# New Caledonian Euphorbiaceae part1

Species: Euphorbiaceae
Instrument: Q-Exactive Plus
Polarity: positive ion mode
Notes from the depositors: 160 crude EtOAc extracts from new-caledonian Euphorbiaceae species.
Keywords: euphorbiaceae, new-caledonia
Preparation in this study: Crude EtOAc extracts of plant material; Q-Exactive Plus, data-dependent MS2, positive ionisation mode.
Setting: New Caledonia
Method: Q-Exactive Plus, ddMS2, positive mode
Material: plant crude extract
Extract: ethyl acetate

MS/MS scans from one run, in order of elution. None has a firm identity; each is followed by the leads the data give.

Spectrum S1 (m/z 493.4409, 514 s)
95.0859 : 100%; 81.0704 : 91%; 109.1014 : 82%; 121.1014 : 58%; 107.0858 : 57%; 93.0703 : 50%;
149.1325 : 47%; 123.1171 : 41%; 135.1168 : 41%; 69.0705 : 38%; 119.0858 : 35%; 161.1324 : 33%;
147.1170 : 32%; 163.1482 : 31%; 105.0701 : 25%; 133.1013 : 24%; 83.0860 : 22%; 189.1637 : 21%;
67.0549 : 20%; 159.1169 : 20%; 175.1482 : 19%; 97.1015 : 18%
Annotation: Fragments with one fitting formula: 163.1482 C12H19+, 161.1324 C12H17+, 159.1169 C12H15+, 149.1325 C11H17+, 147.1170 C11H15+, 133.1013 C10H13+, 123.1171 C9H15+, 119.0858 C9H11+, 109.1014 C8H13+, 107.0858 C8H11+, 105.0701 C8H9+, 97.1015 C7H13+, 95.0859 C7H11+, 93.0703 C7H9+, 83.0860 C6H11+, 81.0704 C6H9+.

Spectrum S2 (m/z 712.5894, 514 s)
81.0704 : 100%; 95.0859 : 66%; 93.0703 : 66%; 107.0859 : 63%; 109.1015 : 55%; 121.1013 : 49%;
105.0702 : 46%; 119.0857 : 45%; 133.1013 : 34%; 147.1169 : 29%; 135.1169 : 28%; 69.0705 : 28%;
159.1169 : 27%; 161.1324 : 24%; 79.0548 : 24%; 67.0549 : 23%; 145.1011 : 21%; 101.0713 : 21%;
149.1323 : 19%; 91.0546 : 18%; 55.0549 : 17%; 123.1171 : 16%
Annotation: Fragments with one fitting formula: 161.1324 C12H17+, 159.1169 C12H15+, 149.1323 C11H17+, 147.1169 C11H15+, 145.1011 C11H13+, 133.1013 C10H13+, 123.1171 C9H15+, 119.0857 C9H11+, 109.1015 C8H13+, 107.0859 C8H11+, 105.0702 C8H9+, 101.0713 C4H9N2O+, 95.0859 C7H11+, 93.0703 C7H9+, 91.0546 C7H7+, 81.0704 C6H9+, 79.0548 C6H7+. Commonly read as 91.0546 (benzyl or tropylium), though other structures fit.

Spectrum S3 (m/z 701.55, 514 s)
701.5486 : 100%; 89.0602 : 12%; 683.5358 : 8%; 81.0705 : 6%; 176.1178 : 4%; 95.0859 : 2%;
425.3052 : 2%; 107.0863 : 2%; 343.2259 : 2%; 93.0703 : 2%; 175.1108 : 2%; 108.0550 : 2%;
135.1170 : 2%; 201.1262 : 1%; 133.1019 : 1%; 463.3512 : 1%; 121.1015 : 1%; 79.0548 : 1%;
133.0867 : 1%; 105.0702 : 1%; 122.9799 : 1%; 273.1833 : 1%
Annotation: Fragments with one fitting formula: 105.0702 C8H9+, 95.0859 C7H11+, 93.0703 C7H9+, 89.0602 C4H9O2+, 79.0548 C6H7+. Commonly read as 89.0602 (polyethylene glycol unit), though other structures fit.

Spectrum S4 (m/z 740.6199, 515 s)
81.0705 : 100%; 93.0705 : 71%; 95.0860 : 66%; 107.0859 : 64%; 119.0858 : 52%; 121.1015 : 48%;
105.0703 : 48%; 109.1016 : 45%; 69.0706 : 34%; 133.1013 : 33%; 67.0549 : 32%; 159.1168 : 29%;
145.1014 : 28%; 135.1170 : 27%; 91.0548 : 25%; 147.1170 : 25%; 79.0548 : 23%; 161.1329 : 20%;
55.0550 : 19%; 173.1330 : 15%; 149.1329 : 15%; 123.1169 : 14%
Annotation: Fragments with one fitting formula: 173.1330 C13H17+, 161.1329 C12H17+, 159.1168 C12H15+, 149.1329 C11H17+, 147.1170 C11H15+, 145.1014 C11H13+, 133.1013 C10H13+, 123.1169 C9H15+, 119.0858 C9H11+, 109.1016 C8H13+, 107.0859 C8H11+, 105.0703 C8H9+, 95.0860 C7H11+.

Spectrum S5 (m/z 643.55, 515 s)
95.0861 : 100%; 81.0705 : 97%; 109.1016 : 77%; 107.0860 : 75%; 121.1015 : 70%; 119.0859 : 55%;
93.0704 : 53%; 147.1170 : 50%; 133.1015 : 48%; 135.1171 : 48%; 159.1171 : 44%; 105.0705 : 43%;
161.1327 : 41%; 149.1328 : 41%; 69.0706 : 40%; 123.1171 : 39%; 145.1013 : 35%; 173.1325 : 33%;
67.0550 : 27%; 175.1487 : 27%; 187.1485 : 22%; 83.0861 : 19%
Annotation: Fragments with one fitting formula: 173.1325 C13H17+, 161.1327 C12H17+, 159.1171 C12H15+, 149.1328 C11H17+, 147.1170 C11H15+, 145.1013 C11H13+, 133.1015 C10H13+, 123.1171 C9H15+, 119.0859 C9H11+, 109.1016 C8H13+, 107.0860 C8H11+, 105.0705 C8H9+, 95.0861 C7H11+, 93.0704 C7H9+.

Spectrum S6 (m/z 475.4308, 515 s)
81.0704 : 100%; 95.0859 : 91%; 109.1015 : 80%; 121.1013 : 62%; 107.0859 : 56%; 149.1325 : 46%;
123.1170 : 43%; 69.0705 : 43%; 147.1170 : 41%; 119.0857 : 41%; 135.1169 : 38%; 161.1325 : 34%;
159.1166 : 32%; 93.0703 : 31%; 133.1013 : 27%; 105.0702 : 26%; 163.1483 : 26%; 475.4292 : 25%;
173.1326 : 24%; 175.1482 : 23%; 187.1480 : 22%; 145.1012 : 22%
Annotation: Fragments with one fitting formula: 173.1326 C13H17+, 163.1483 C12H19+, 161.1325 C12H17+, 159.1166 C12H15+, 149.1325 C11H17+, 147.1170 C11H15+, 145.1012 C11H13+, 133.1013 C10H13+, 123.1170 C9H15+, 119.0857 C9H11+, 109.1015 C8H13+, 107.0859 C8H11+, 105.0702 C8H9+, 95.0859 C7H11+, 93.0703 C7H9+, 81.0704 C6H9+.

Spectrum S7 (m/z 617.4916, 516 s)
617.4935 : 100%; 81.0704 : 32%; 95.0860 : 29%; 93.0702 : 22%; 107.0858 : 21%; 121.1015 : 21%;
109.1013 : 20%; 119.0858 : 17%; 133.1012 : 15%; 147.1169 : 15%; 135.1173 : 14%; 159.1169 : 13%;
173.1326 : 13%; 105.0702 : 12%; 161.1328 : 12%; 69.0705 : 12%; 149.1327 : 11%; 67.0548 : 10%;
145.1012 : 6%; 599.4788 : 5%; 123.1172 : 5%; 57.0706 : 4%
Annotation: Fragments with one fitting formula: 173.1326 C13H17+, 161.1328 C12H17+, 159.1169 C12H15+, 149.1327 C11H17+, 147.1169 C11H15+, 145.1012 C11H13+, 133.1012 C10H13+, 123.1172 C9H15+, 119.0858 C9H11+, 109.1013 C8H13+, 107.0858 C8H11+, 105.0702 C8H9+, 95.0860 C7H11+, 93.0702 C7H9+, 81.0704 C6H9+.

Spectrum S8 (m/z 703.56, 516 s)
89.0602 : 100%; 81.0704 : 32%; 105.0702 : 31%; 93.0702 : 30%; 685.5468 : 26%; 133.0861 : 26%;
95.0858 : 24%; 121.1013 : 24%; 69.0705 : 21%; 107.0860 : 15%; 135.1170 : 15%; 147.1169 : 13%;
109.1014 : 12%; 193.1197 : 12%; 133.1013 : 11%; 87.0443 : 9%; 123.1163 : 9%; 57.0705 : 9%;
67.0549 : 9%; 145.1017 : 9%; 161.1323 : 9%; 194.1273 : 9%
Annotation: Fragments with one fitting formula: 161.1323 C12H17+, 147.1169 C11H15+, 145.1017 C11H13+, 133.1013 C10H13+, 133.0861 C6H13O3+, 109.1014 C8H13+, 107.0860 C8H11+, 105.0702 C8H9+, 95.0858 C7H11+, 93.0702 C7H9+, 89.0602 C4H9O2+, 87.0443 C4H7O2+, 81.0704 C6H9+. Commonly read as 133.0861 (polyethylene glycol unit), 89.0602 (polyethylene glycol unit), though other structures fit.

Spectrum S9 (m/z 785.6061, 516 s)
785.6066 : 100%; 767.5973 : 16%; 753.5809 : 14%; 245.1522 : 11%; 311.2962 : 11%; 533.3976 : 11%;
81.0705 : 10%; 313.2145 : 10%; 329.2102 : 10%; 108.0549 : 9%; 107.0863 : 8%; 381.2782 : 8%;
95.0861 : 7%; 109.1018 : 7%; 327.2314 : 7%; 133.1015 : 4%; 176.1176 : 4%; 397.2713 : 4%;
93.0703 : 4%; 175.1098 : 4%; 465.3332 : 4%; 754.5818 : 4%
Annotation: Fragments with one fitting formula: 133.1015 C10H13+, 93.0703 C7H9+.

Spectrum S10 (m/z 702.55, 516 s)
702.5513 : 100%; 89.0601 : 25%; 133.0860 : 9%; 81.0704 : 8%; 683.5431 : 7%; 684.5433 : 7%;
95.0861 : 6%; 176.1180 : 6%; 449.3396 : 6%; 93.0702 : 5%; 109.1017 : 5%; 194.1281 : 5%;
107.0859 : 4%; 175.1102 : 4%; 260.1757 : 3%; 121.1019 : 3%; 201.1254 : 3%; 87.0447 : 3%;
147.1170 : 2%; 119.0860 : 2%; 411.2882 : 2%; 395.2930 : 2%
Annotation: Fragments with one fitting formula: 147.1170 C11H15+, 133.0860 C6H13O3+, 119.0860 C9H11+, 109.1017 C8H13+, 107.0859 C8H11+, 93.0702 C7H9+, 89.0601 C4H9O2+, 81.0704 C6H9+. Commonly read as 133.0860 (polyethylene glycol unit), 89.0601 (polyethylene glycol unit), though other structures fit.

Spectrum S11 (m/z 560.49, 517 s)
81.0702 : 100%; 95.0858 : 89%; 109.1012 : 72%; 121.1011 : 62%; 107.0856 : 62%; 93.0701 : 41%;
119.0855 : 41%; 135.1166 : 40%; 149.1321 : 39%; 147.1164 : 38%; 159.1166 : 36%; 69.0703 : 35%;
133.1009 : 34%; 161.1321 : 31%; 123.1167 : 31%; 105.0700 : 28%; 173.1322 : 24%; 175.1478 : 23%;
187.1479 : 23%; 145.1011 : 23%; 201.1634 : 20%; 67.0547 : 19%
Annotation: Fragments with one fitting formula: 173.1322 C13H17+, 159.1166 C12H15+, 145.1011 C11H13+, 133.1009 C10H13+, 123.1167 C9H15+, 119.0855 C9H11+, 109.1012 C8H13+, 107.0856 C8H11+, 105.0700 C8H9+, 95.0858 C7H11+, 93.0701 C7H9+, 81.0702 C6H9+, 69.0703 C5H9+, 67.0547 C5H7+.

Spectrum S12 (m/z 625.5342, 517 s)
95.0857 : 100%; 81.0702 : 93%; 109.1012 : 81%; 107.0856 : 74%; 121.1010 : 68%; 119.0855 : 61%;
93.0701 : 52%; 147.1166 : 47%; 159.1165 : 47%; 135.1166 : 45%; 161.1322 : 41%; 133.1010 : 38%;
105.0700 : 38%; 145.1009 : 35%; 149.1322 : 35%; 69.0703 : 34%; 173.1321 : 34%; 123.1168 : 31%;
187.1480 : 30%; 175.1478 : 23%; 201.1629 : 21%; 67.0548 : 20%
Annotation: Fragments with one fitting formula: 161.1322 C12H17+, 159.1165 C12H15+, 149.1322 C11H17+, 147.1166 C11H15+, 145.1009 C11H13+, 133.1010 C10H13+, 123.1168 C9H15+, 119.0855 C9H11+, 109.1012 C8H13+, 107.0856 C8H11+, 105.0700 C8H9+, 95.0857 C7H11+, 93.0701 C7H9+, 81.0702 C6H9+, 69.0703 C5H9+, 67.0548 C5H7+.

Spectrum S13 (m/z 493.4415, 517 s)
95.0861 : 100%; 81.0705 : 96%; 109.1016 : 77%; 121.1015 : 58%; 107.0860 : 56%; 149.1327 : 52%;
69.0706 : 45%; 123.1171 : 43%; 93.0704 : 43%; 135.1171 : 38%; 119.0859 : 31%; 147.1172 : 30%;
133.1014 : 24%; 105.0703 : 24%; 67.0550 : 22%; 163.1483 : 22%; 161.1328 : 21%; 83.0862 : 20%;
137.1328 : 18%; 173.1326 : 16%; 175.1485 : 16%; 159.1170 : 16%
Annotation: Fragments with one fitting formula: 173.1326 C13H17+, 163.1483 C12H19+, 161.1328 C12H17+, 159.1170 C12H15+, 149.1327 C11H17+, 147.1172 C11H15+, 137.1328 C10H17+, 133.1014 C10H13+, 123.1171 C9H15+, 119.0859 C9H11+, 109.1016 C8H13+, 107.0860 C8H11+, 105.0703 C8H9+, 95.0861 C7H11+, 93.0704 C7H9+.

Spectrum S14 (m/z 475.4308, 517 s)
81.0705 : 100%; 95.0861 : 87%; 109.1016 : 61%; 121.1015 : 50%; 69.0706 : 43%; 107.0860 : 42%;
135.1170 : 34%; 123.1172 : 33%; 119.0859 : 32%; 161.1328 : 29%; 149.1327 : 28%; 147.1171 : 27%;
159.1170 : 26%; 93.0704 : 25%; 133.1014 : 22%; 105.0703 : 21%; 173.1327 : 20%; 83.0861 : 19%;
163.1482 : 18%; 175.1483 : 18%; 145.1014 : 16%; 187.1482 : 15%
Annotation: Fragments with one fitting formula: 173.1327 C13H17+, 163.1482 C12H19+, 161.1328 C12H17+, 159.1170 C12H15+, 149.1327 C11H17+, 147.1171 C11H15+, 145.1014 C11H13+, 133.1014 C10H13+, 123.1172 C9H15+, 119.0859 C9H11+, 109.1016 C8H13+, 107.0860 C8H11+, 105.0703 C8H9+, 95.0861 C7H11+, 93.0704 C7H9+.

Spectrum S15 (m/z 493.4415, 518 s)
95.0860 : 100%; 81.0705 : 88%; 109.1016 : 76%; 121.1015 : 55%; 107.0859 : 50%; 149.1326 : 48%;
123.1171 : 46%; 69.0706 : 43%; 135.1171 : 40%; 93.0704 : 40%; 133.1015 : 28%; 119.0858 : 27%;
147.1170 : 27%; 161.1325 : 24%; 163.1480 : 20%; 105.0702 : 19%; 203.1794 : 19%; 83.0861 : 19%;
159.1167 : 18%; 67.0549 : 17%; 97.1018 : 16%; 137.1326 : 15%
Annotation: Fragments with one fitting formula: 163.1480 C12H19+, 161.1325 C12H17+, 159.1167 C12H15+, 149.1326 C11H17+, 147.1170 C11H15+, 137.1326 C10H17+, 133.1015 C10H13+, 123.1171 C9H15+, 119.0858 C9H11+, 109.1016 C8H13+, 107.0859 C8H11+, 105.0702 C8H9+, 95.0860 C7H11+, 93.0704 C7H9+, 83.0861 C6H11+.

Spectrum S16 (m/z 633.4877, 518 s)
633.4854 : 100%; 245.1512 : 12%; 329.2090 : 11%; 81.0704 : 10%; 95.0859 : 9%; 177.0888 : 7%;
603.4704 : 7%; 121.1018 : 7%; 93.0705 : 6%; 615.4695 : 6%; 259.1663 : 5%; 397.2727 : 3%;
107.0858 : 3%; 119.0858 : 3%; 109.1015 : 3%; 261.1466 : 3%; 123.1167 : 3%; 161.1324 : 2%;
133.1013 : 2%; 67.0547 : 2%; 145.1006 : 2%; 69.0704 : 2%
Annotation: Fragments with one fitting formula: 161.1324 C12H17+, 133.1013 C10H13+, 123.1167 C9H15+, 119.0858 C9H11+, 109.1015 C8H13+, 107.0858 C8H11+, 95.0859 C7H11+, 81.0704 C6H9+, 69.0704 C5H9+, 67.0547 C5H7+.

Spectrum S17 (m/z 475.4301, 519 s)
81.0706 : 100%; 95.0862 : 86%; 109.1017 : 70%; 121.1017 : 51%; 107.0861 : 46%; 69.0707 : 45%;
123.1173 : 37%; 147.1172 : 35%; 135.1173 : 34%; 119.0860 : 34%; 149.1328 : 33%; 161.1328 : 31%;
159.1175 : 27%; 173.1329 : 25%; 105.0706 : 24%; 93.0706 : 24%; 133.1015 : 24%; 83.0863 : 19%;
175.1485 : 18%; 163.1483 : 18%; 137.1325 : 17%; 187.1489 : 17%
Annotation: Fragments with one fitting formula: 173.1329 C13H17+, 163.1483 C12H19+, 161.1328 C12H17+, 149.1328 C11H17+, 147.1172 C11H15+, 137.1325 C10H17+, 133.1015 C10H13+, 123.1173 C9H15+, 119.0860 C9H11+, 109.1017 C8H13+.

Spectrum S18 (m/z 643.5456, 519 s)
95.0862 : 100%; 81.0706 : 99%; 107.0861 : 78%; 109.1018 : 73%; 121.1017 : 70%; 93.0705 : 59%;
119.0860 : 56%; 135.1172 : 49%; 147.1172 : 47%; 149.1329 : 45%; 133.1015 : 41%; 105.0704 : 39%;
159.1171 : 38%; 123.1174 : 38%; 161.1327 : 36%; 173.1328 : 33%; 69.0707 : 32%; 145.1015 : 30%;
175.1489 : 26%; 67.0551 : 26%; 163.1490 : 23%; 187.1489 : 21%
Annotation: Fragments with one fitting formula: 173.1328 C13H17+, 161.1327 C12H17+, 159.1171 C12H15+, 149.1329 C11H17+, 147.1172 C11H15+, 145.1015 C11H13+, 133.1015 C10H13+, 123.1174 C9H15+, 119.0860 C9H11+, 109.1018 C8H13+, 107.0861 C8H11+, 105.0704 C8H9+.

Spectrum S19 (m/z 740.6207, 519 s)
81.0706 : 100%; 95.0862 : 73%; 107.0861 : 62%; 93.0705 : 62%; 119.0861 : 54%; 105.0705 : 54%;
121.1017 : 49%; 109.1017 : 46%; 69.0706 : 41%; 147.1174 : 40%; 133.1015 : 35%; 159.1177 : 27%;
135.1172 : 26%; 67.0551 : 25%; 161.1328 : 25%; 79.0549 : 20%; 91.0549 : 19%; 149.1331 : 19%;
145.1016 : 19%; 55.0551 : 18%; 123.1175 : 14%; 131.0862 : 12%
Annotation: Fragments with one fitting formula: 161.1328 C12H17+, 149.1331 C11H17+, 147.1174 C11H15+, 145.1016 C11H13+, 133.1015 C10H13+, 119.0861 C9H11+, 109.1017 C8H13+, 107.0861 C8H11+.

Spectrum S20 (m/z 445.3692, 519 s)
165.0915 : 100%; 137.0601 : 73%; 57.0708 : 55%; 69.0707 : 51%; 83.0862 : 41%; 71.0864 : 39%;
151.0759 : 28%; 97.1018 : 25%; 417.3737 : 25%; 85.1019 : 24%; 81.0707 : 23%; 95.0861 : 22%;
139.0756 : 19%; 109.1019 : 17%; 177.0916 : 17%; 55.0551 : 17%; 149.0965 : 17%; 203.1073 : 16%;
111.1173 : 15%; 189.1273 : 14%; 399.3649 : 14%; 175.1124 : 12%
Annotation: Fragments with one fitting formula: 165.0915 C10H13O2+, 151.0759 C9H11O2+, 149.0965 C10H13O+, 139.0756 C8H11O2+, 137.0601 C8H9O2+, 111.1173 C8H15+.

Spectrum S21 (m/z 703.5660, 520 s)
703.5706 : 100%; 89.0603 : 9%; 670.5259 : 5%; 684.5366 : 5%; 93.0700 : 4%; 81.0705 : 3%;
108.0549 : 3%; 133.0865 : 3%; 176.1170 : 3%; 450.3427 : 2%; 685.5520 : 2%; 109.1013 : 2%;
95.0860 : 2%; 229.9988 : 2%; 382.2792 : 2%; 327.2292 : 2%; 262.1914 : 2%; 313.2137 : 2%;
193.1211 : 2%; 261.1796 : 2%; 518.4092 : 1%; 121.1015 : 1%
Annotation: Fragments with one fitting formula: 133.0865 C6H13O3+, 109.1013 C8H13+, 95.0860 C7H11+, 93.0700 C7H9+. Commonly read as 133.0865 (polyethylene glycol unit), though other structures fit.

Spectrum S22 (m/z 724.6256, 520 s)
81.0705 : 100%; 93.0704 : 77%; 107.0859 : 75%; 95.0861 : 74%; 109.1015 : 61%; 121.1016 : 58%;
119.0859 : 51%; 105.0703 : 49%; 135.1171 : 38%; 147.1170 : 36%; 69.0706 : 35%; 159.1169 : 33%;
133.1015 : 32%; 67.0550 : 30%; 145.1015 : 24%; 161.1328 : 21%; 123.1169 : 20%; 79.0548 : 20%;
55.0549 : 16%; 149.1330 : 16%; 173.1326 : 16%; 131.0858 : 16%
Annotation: Fragments with one fitting formula: 173.1326 C13H17+, 161.1328 C12H17+, 159.1169 C12H15+, 149.1330 C11H17+, 147.1170 C11H15+, 145.1015 C11H13+, 133.1015 C10H13+, 131.0858 C10H11+, 123.1169 C9H15+, 119.0859 C9H11+, 109.1015 C8H13+, 107.0859 C8H11+, 105.0703 C8H9+, 95.0861 C7H11+, 93.0704 C7H9+.
